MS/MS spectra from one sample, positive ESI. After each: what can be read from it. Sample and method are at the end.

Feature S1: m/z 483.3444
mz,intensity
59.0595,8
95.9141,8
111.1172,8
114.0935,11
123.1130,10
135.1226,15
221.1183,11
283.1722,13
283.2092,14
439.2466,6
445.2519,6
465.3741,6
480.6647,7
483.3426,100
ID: Ion formula C29H48NaO4+; adduct and structure open. Another ion of the same compound would help confirm this. RT 15.8 min.

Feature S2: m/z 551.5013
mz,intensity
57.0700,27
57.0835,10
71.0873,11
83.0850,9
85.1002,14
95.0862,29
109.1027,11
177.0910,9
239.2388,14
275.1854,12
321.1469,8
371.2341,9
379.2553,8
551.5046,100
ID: Best ion formula, uncertain: C35H67O4+. RT 16.0 min.

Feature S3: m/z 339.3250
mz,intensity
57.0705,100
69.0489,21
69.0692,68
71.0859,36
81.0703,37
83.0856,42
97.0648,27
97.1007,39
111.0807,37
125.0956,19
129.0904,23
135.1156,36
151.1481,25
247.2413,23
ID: Likely formula C22H42O2 ([M+H]+, ion C22H43O2+). (p = 0.87). RT 16.6 min.
Assigned peaks: 57.0705: C4H9+; 69.0692: C5H9+; 71.0859: C5H11+; 81.0703: C6H9+; 83.0856: C6H11+; 97.0648: C6H9O+; 97.1007: C7H13+; 111.0807: C7H11O+; 125.0956: C8H13O+; 129.0904: C7H13O2+; 151.1481: C11H19+ (C11H24O2 lost)

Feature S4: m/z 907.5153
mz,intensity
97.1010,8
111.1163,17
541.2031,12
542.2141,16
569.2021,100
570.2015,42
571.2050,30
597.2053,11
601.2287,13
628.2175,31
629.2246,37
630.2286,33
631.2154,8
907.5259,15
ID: Low-mass fragments fit 111.1163 C8H15+, 97.1010 C7H13+. No formula scored well. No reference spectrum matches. RT 16.6 min.

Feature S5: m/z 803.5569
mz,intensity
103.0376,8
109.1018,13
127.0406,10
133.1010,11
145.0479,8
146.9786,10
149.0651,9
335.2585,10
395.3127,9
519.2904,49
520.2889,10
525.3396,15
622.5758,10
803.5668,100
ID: Low-mass fragments fit 133.1010 C10H13+, 109.1018 C8H13+. No formula scored well. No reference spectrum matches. RT 16.8 min.

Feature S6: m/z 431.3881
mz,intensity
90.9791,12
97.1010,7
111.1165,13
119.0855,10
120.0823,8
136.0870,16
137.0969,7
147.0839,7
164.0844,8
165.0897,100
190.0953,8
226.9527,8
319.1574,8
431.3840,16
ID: Ion formula C29H51O2+; adduct and structure open. RT 16.8 min.

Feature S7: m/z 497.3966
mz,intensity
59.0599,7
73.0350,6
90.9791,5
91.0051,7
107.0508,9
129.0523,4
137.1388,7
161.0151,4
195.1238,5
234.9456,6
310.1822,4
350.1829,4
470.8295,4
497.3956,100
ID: Ion formula C31H54NaO3+; adduct and structure open. Another ion of the same compound would help confirm this. RT 17.0 min.

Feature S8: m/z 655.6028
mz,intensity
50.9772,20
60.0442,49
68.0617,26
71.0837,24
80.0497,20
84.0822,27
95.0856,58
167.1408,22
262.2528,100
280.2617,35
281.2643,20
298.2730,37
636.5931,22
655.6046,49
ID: Low-mass fragments fit 95.0856 C7H11+, 80.0497 C5H6N+, 60.0442 C2H6NO+. No formula scored well. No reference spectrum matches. RT 17.0 min.

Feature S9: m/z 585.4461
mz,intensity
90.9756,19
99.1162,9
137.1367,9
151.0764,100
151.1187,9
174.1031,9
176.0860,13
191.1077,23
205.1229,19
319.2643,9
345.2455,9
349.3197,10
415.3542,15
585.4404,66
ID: Low-mass fragments fit 99.1162 C7H15+. No formula scored well. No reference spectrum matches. RT 17.3 min.

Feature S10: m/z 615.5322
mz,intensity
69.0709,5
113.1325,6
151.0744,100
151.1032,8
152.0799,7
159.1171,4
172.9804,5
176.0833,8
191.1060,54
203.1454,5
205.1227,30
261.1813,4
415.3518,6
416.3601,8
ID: Best ion formula, uncertain: C40H71O4+. (p = 0.78). RT 17.9 min.
Assigned peaks: 113.1325: C8H17+; 151.0744: C9H11O2+; 159.1171: C12H15+; 191.1060: C12H15O2+; 205.1227: C13H17O2+

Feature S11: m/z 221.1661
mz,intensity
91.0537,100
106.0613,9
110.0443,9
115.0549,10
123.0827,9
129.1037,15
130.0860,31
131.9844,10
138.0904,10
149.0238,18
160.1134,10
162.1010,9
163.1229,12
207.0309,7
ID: Low-mass fragments fit 163.1229 C10H15N2+, 91.0537 C7H7+. Commonly read as 91.0537 (benzyl or tropylium), though other structures fit. No formula scored well. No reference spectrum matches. RT 18.1 min.

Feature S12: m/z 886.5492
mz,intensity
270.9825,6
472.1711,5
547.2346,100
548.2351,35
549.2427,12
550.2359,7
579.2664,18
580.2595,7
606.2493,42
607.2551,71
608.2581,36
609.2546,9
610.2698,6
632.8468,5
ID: Likely formula C55H72N4O6 ([M+H]+, ion C55H73N4O6+). What was isolated is the M+1 isotope of that ion. (p = 0.72). RT 18.2 min.

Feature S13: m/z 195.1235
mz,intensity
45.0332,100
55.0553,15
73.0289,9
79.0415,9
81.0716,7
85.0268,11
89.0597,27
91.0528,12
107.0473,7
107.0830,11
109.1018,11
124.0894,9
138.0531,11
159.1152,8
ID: Low-mass fragments fit 89.0597 C4H9O2+, 45.0332 C2H5O+. Commonly read as 89.0597 (polyethylene glycol unit), though other structures fit. Candidate ion formulas, none certain: C9H15N4O+ (46% of fragment height). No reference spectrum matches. RT 18.4 min.

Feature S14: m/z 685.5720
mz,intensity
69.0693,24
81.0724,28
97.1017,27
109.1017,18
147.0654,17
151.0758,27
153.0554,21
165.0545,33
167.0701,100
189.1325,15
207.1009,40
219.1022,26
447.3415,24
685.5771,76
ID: Low-mass fragments fit 151.0758 C9H11O2+, 109.1017 C8H13+, 97.1017 C7H13+, 69.0693 C5H9+. No formula scored well. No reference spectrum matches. RT 18.5 min.

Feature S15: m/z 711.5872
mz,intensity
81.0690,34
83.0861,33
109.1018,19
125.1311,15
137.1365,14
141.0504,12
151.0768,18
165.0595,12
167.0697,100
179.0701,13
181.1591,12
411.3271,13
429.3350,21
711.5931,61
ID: Best ion formula, uncertain: C46H79O5+. A better scan would help confirm this. (p = 0.79). RT 18.5 min.
Assigned peaks: 81.0690: C6H9+; 83.0861: C6H11+; 109.1018: C8H13+; 167.0697: C9H11O3+; 179.0701: C10H11O3+; 181.1591: C12H21O+; 411.3271: C28H43O2+; 429.3350: C28H45O3+; 711.5931: C46H79O5+ precursor

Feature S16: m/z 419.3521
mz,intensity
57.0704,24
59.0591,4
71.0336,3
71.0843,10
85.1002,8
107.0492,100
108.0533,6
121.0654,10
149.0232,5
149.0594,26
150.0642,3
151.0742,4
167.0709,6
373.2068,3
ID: Likely formula C27H46O3 ([M+H]+, ion C27H47O3+). (p = 0.95). RT 19.0 min.
Candidates for C27H46O3 [M+H]+, with the chance of each: octadecyl 3-(4-hydroxyphenyl)propanoate, CCCCCCCCCCCCCCCCCCOC(=O)CCc1ccc(O)cc1 0.29; not listed 0.71
Assigned peaks: 57.0704: C4H9+; 85.1002: C6H13+; 107.0492: C7H7O+; 121.0654: C8H9O+; 149.0594: C9H9O2+; 167.0709: C9H11O3+

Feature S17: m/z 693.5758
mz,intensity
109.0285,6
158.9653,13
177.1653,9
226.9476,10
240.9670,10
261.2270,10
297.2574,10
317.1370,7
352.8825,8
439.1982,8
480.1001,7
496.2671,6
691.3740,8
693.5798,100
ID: Best ion formula, uncertain: C44H78NaO4+. Another ion of the same compound would help confirm this. RT 19.0 min.

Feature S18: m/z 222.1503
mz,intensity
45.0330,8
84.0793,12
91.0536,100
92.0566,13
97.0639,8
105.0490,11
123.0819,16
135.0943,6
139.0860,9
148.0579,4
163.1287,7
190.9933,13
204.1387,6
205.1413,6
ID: Low-mass fragments fit 45.0330 C2H5O+. No formula scored well. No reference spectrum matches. RT 19.2 min.

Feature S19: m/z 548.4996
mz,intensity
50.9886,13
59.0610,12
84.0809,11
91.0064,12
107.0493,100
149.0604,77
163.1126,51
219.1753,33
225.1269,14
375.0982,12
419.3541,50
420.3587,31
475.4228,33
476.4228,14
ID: Best ion formula, uncertain: C35H66NO3+. A better scan would help confirm this. (p = 0.80). RT 19.5 min.
Candidates for C35H62O3 [M+NH4]+, with the chance of each: Irganox 1076, CCCCCCCCCCCCCCCCCCOC(=O)CCc1cc(C(C)(C)C)c(O)c(C(C)(C)C)c1 0.23; CCCCCCCCCCCCCCCCC(C)OC(=O)CCc1cc(C(C)(C)C)c(O)c(C(C)(C)C)c1 0.03; not listed 0.74
Assigned peaks: 107.0493: C7H7O+; 149.0604: C9H9O2+; 163.1126: C11H15O+; 420.3587: C27H48O3+•; 476.4228: C31H56O3+•

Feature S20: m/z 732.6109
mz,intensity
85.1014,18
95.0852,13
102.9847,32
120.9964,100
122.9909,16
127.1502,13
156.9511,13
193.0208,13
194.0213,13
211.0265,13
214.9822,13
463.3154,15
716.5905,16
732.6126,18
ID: Low-mass fragments fit 95.0852 C7H11+, 85.1014 C6H13+. No formula scored well. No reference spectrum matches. RT 19.5 min.

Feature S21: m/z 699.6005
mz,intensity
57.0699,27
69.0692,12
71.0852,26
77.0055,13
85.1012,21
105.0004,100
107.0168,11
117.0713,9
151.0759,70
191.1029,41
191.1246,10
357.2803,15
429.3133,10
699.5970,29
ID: Low-mass fragments fit 151.0759 C9H11O2+, 85.1012 C6H13+, 71.0852 C5H11+, 69.0692 C5H9+, 57.0699 C4H9+. No formula scored well. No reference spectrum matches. RT 19.5 min.

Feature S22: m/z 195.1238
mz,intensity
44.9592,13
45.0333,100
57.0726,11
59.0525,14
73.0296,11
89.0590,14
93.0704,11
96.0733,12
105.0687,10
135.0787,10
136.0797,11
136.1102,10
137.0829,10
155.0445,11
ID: Low-mass fragments fit 89.0590 C4H9O2+, 45.0333 C2H5O+. No formula scored well. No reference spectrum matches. RT 20.4 min.

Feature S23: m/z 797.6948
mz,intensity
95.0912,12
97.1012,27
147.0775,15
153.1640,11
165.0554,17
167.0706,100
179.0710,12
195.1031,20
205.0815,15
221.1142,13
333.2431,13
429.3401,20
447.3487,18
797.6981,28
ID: Low-mass fragments fit 167.0706 C9H11O3+, 153.1640 C11H21+, 97.1012 C7H13+. No formula scored well. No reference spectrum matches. RT 20.5 min.

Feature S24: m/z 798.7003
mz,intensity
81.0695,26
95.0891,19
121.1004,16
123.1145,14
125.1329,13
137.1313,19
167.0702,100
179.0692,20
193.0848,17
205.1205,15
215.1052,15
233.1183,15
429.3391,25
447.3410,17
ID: Low-mass fragments fit 125.1329 C9H17+, 121.1004 C9H13+, 81.0695 C6H9+. No formula scored well. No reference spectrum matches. RT 20.6 min.

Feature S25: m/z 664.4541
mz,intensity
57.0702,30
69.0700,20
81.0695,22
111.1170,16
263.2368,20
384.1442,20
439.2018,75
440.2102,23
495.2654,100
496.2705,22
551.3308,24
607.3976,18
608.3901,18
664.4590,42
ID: Ion formula C42H64O4P+; adduct and structure open. What was isolated is the M+1 isotope of that ion. (p = 0.90). RT 20.6 min.

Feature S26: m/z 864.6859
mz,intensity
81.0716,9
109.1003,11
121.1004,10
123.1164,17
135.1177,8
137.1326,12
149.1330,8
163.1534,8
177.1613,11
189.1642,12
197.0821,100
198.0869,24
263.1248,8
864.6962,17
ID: Low-mass fragments fit 149.1330 C11H17+, 137.1326 C10H17+, 123.1164 C9H15+, 121.1004 C9H13+, 109.1003 C8H13+. No formula scored well. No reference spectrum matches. RT 20.8 min.

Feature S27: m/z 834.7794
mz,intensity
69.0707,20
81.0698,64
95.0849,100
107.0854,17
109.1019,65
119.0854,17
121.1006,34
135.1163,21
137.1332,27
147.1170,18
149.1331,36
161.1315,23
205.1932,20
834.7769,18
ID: Low-mass fragments fit 161.1315 C12H17+, 149.1331 C11H17+, 147.1170 C11H15+, 135.1163 C10H15+, 121.1006 C9H13+, 119.0854 C9H11+, 109.1019 C8H13+, 107.0854 C8H11+, 95.0849 C7H11+, 81.0698 C6H9+. No formula scored well. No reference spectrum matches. RT 21.0 min.

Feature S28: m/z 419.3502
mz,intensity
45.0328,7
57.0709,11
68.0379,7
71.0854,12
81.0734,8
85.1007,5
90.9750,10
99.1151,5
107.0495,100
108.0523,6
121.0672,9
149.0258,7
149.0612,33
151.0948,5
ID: Likely formula C27H46O3 ([M+H]+, ion C27H47O3+). (p = 0.71). RT 21.0 min.
Candidates for C27H46O3 [M+H]+, with the chance of each: octadecyl 3-(4-hydroxyphenyl)propanoate, CCCCCCCCCCCCCCCCCCOC(=O)CCc1ccc(O)cc1 0.07; methyl 2-(4-octadecoxyphenyl)acetate, CCCCCCCCCCCCCCCCCCOc1ccc(CC(=O)OC)cc1 0.03; octadecyl 3-(2-hydroxyphenyl)propanoate, CCCCCCCCCCCCCCCCCCOC(=O)CCc1ccccc1O 0.03; not listed 0.87
Assigned peaks: 45.0328: C2H5O+; 71.0854: C5H11+; 85.1007: C6H13+; 107.0495: C7H7O+

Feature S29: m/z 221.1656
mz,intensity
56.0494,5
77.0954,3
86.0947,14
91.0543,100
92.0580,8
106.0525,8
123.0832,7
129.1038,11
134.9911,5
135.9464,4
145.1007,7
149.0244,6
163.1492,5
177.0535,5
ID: Likely formula C13H20N2O ([M+H]+, ion C13H21N2O+). A better scan would help confirm this. (p = 0.70). RT 21.8 min.
Assigned peaks: 56.0494: C3H6N+ (C10H15NO lost); 91.0543: C7H7+ (C6H14N2O lost); 145.1007: C11H13+ (C2H8N2O lost)

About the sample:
Species: Nepenthes x ventrata
Acquired on: Bruker Daltonics maXis series
Extract: non-polar (MTBE)
Method: diluted 1:10 injection, positive mode
Time: 0 h
Treatment: untreated (no prey)
Material: leaf blade
Title: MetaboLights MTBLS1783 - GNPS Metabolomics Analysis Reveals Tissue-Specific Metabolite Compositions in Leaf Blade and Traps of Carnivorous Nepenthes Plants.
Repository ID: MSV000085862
